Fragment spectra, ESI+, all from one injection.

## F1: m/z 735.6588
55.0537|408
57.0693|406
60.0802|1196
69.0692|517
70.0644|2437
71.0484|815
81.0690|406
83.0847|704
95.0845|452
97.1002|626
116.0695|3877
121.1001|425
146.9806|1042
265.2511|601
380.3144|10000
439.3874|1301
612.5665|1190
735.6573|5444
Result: Tentative formulas, best first: C45H87N2O5+, score 0.32. By mass alone: 116.0695 C5H10NO2+, 97.1002 C7H13+, 83.0847 C6H11+, 71.0484 C4H7O+, 70.0644 C4H8N+, 69.0692 C5H9+, 60.0802 C3H10N+. Often a marker: 70.0644 (proline immonium); isomers are possible. Eluted at 827 s.

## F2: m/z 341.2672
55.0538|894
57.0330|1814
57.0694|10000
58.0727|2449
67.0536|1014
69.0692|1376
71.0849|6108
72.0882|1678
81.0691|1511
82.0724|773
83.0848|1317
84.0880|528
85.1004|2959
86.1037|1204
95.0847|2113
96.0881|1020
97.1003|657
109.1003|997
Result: Tentative formulas, best first: C20H37O4+, score 0.74. The first would be C20H36O4 as [M+H]+. Assuming C20H37O4+: peaks explained: 109.1003 C8H13+, 97.1003 C7H13+, 95.0847 C7H11+, 85.1004 C6H13+, 83.0848 C6H11+, 81.0691 C6H9+, 71.0849 C5H11+, 69.0692 C5H9+, 67.0536 C5H7+, 57.0694 C4H9+, 57.0330 C3H5O+, 55.0538 C4H7+. Eluted at 818 s.

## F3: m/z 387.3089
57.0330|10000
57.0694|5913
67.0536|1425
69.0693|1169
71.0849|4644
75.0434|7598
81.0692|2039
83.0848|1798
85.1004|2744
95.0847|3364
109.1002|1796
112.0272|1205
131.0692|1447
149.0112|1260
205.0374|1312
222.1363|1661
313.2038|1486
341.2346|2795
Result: Ion C22H43O5+, likely [M+H]+ of C22H42O5; structure open. Likely class: Glycerolipids. (p = 0.86). Eluted at 809 s.
Fragment ions: 57.0330 = C3H5O+ | 57.0694 = C4H9+ | 67.0536 = C5H7+ | 69.0693 = C5H9+ | 71.0849 = C5H11+ | 75.0434 = C3H7O2+ | 81.0692 = C6H9+ | 83.0848 = C6H11+ | 85.1004 = C6H13+ | 95.0847 = C7H11+ | 109.1002 = C8H13+ | 131.0692 = C6H11O3+

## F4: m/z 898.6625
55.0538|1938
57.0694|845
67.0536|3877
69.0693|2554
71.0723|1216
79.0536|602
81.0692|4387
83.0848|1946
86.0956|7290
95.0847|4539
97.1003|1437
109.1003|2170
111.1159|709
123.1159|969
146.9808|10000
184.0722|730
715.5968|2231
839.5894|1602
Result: Probably PC O-44:6, C52H94NO7P, as [M+Na]+. This ion alone may not settle the call. (p = 0.79). Eluted at 824 s.
Fragment ions: 55.0538 = C4H7+ | 57.0694 = C4H9+ | 67.0536 = C5H7+ | 69.0693 = C5H9+ | 79.0536 = C6H7+ | 81.0692 = C6H9+ | 83.0848 = C6H11+ | 86.0956 = C5H12N+ | 95.0847 = C7H11+ | 97.1003 = C7H13+ | 109.1003 = C8H13+ | 111.1159 = C8H15+ | 123.1159 = C9H15+ | 146.9808 = C2H5NaO4P+

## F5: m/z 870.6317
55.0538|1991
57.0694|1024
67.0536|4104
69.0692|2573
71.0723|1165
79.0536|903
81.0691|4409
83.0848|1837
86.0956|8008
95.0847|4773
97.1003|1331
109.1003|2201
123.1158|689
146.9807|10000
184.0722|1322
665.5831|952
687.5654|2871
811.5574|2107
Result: Probably PC O-42:6, C50H90NO7P, as [M+Na]+. This ion alone may not settle the call. (p = 0.81). Eluted at 823 s.
Fragment ions: 55.0538 = C4H7+ | 57.0694 = C4H9+ | 67.0536 = C5H7+ | 69.0692 = C5H9+ | 79.0536 = C6H7+ | 81.0691 = C6H9+ | 83.0848 = C6H11+ | 86.0956 = C5H12N+ | 95.0847 = C7H11+ | 97.1003 = C7H13+ | 109.1003 = C8H13+ | 123.1158 = C9H15+ | 146.9807 = C2H5NaO4P+ | 665.5831 = C45H77O3+ | 811.5574 = C47H81NaO7P+ loss of C3H9N

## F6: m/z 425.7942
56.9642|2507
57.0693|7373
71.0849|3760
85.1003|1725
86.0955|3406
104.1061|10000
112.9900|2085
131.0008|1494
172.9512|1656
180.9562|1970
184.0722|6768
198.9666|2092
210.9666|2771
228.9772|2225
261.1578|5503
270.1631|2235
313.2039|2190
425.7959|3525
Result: By mass alone: 104.1061 C5H14NO+, 86.0955 C5H12N+, 85.1003 C6H13+, 71.0849 C5H11+, 57.0693 C4H9+. Often a marker: 104.1061 (choline); isomers are possible. Eluted at 810 s.

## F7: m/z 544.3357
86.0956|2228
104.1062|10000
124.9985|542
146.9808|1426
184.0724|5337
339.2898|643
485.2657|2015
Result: Ion C26H52NNaO7P+, likely [M+Na]+ of C26H52NO7P; structure open. Likely class: Glycerophospholipids. (p = 0.81). Eluted at 830 s.
Fragment ions: 86.0956 = C5H12N+ | 104.1062 = C5H14NO+ | 146.9808 = C2H5NaO4P+

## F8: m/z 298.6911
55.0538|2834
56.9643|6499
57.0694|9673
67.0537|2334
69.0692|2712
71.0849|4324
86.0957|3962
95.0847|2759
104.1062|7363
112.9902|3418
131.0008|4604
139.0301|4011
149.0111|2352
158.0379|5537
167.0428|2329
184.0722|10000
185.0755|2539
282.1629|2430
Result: By mass alone: 95.0847 C7H11+, 86.0957 C5H12N+, 71.0849 C5H11+, 69.0692 C5H9+, 67.0537 C5H7+, 57.0694 C4H9+, 55.0538 C4H7+. Eluted at 821 s.

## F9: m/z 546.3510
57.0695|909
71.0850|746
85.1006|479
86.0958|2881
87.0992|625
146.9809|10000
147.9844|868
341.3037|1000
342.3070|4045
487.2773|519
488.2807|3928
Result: Ion C26H54NNaO7P+, likely [M+Na]+ of C26H54NO7P; structure open. Likely class: Glycerophospholipids. (p = 0.96). Eluted at 809 s.
Fragment ions: 57.0695 = C4H9+ | 71.0850 = C5H11+ | 85.1006 = C6H13+ | 86.0958 = C5H12N+ | 146.9809 = C2H5NaO4P+ | 487.2773 = C23H45NaO7P+ loss of C3H9N

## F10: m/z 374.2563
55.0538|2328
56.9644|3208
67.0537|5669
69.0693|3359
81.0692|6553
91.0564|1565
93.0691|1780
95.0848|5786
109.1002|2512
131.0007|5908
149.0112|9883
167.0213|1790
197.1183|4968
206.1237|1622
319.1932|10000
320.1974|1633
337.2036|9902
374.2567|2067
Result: By mass alone: 109.1002 C8H13+, 95.0848 C7H11+, 93.0691 C7H9+, 81.0692 C6H9+, 69.0693 C5H9+, 67.0537 C5H7+, 55.0538 C4H7+. Eluted at 805 s.

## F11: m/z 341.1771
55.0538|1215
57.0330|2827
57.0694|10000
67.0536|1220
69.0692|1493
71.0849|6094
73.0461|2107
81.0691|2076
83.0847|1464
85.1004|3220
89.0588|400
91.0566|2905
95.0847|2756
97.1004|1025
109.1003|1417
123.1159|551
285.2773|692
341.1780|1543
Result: Tentative formulas, best first: C18H29O4S+, score 0.17. By mass alone: 123.1159 C9H15+, 109.1003 C8H13+, 97.1004 C7H13+, 95.0847 C7H11+, 85.1004 C6H13+, 83.0847 C6H11+, 81.0691 C6H9+, 71.0849 C5H11+, 69.0692 C5H9+, 67.0536 C5H7+, 57.0694 C4H9+, 57.0330 C3H5O+, 55.0538 C4H7+. Eluted at 808 s.

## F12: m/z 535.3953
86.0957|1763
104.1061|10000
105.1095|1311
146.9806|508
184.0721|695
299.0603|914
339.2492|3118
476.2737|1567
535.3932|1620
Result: By mass alone: 104.1061 C5H14NO+, 86.0957 C5H12N+. Often a marker: 104.1061 (choline); isomers are possible. Eluted at 804 s.

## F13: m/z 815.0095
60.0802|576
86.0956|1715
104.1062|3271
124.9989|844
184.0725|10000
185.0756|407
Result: By mass alone: 104.1062 C5H14NO+, 86.0956 C5H12N+, 60.0802 C3H10N+. Often a marker: 104.1062 (choline); isomers are possible. Eluted at 819 s.

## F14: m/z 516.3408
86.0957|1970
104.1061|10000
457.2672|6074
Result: Ion C25H52NNaO6P+, likely [M+Na]+ of C25H52NO6P; structure open. Likely class: Glycerophospholipids. (p = 0.98). Eluted at 813 s.
Fragment ions: 86.0957 = C5H12N+ | 104.1061 = C5H14NO+

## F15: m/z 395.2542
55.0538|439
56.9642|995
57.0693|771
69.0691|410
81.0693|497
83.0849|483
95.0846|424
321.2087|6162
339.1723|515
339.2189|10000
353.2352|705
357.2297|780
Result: Tentative composition C24H36NaO3+. This ion alone may not settle the call. Some main peaks are unassigned, so the spectrum may be mixed. Eluted at 826 s.

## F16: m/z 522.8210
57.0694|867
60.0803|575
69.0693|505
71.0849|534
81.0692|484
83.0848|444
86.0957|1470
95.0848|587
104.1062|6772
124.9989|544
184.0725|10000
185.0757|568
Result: By mass alone: 104.1062 C5H14NO+, 95.0848 C7H11+, 86.0957 C5H12N+, 71.0849 C5H11+, 69.0693 C5H9+, 60.0803 C3H10N+, 57.0694 C4H9+. Often a marker: 104.1062 (choline); isomers are possible. Eluted at 822 s.

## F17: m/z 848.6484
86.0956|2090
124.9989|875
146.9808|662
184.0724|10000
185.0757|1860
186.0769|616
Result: Ion C50H91NO7P+, likely [M+H]+ of C50H90NO7P; structure open. (p = 0.87). Eluted at 828 s.
Fragment ions: 86.0956 = C5H12N+ | 124.9989 = C2H6O4P+ | 184.0724 = C5H15NO4P+

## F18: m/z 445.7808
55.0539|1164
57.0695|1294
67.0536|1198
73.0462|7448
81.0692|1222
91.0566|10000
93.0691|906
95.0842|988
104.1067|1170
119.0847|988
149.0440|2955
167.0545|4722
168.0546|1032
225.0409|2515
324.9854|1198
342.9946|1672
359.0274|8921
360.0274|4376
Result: Likely siloxane background ion. (p = 0.95). Eluted at 822 s.

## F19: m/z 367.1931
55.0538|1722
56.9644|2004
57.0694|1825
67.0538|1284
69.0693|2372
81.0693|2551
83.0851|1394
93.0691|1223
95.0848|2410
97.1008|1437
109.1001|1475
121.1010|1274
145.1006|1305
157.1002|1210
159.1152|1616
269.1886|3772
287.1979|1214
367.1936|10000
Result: Tentative formulas, best first: C20H31O4S+, score 0.26. By mass alone: 159.1152 C12H15+, 157.1002 C12H13+, 145.1006 C11H13+, 109.1001 C8H13+, 97.1008 C7H13+, 95.0848 C7H11+, 93.0691 C7H9+, 83.0851 C6H11+, 81.0693 C6H9+, 69.0693 C5H9+, 67.0538 C5H7+, 57.0694 C4H9+, 55.0538 C4H7+. Eluted at 822 s.

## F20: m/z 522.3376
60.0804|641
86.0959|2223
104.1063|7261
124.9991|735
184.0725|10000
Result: Tentative formulas, best first: C27H49NNaO7+, score 0.26. By mass alone: 104.1063 C5H14NO+, 86.0959 C5H12N+, 60.0804 C3H10N+. Often a marker: 104.1063 (choline); isomers are possible. Eluted at 810 s.

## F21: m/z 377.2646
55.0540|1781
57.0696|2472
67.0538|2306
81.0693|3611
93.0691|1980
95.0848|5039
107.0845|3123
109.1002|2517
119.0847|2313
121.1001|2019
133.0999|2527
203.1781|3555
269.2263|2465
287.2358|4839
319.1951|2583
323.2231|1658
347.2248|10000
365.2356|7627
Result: Composition C21H38NaO4+; not identified further. This ion alone may not settle the call. (p = 0.98). Eluted at 805 s.
Fragment ions: 55.0540 = C4H7+ | 57.0696 = C4H9+ | 67.0538 = C5H7+ | 81.0693 = C6H9+ | 93.0691 = C7H9+ | 95.0848 = C7H11+ | 107.0845 = C8H11+ | 109.1002 = C8H13+ | 119.0847 = C9H11+ | 121.1001 = C9H13+ | 133.0999 = C10H13+ | 203.1781 = C15H23+ loss of C6H15NaO4 | 287.2358 = C20H31O+ loss of CH7NaO3

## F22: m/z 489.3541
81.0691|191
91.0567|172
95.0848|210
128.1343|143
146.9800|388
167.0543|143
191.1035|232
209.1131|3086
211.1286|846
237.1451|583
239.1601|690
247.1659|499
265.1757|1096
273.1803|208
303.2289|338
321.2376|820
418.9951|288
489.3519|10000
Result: By mass alone: 95.0848 C7H11+, 81.0691 C6H9+. Eluted at 824 s.

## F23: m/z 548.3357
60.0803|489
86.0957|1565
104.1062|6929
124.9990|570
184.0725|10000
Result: By mass alone: 104.1062 C5H14NO+, 86.0957 C5H12N+. Often a marker: 104.1062 (choline); isomers are possible. Eluted at 806 s.

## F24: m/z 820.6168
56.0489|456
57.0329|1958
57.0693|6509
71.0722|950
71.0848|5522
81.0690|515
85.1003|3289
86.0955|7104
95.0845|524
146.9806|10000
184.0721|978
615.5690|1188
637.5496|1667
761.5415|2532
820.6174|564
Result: A weak lead: PC O-38:3, C46H88NO7P, [M+Na]+. (p = 0.53). Eluted at 827 s.
Fragment ions: 56.0489 = C3H6N+ | 57.0329 = C3H5O+ | 57.0693 = C4H9+ | 71.0848 = C5H11+ | 81.0690 = C6H9+ | 85.1003 = C6H13+ | 86.0955 = C5H12N+ | 95.0845 = C7H11+ | 146.9806 = C2H5NaO4P+ | 615.5690 = C44H73N+• | 761.5415 = C43H79NaO7P+ loss of C3H9N | 820.6174 = C46H88NNaO7P+ precursor

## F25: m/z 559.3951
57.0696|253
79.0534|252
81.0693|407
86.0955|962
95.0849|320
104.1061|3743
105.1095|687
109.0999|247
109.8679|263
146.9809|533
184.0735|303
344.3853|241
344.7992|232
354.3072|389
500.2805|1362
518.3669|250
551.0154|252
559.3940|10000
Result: By mass alone: 109.0999 C8H13+, 104.1061 C5H14NO+, 95.0849 C7H11+, 86.0955 C5H12N+, 81.0693 C6H9+, 79.0534 C6H7+, 57.0696 C4H9+. Often a marker: 104.1061 (choline); isomers are possible. Eluted at 813 s.

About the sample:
Organism or sample type: Homo sapiens
MS platform: Orbitrap Fusion Lumos
Study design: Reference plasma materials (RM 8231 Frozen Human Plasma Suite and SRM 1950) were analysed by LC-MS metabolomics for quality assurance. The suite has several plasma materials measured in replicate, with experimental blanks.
Material: plasma (NIST SRM 1950)
Extract: cold ethanol protein precipitation
Method: C18 HSS T3, positive mode
Title: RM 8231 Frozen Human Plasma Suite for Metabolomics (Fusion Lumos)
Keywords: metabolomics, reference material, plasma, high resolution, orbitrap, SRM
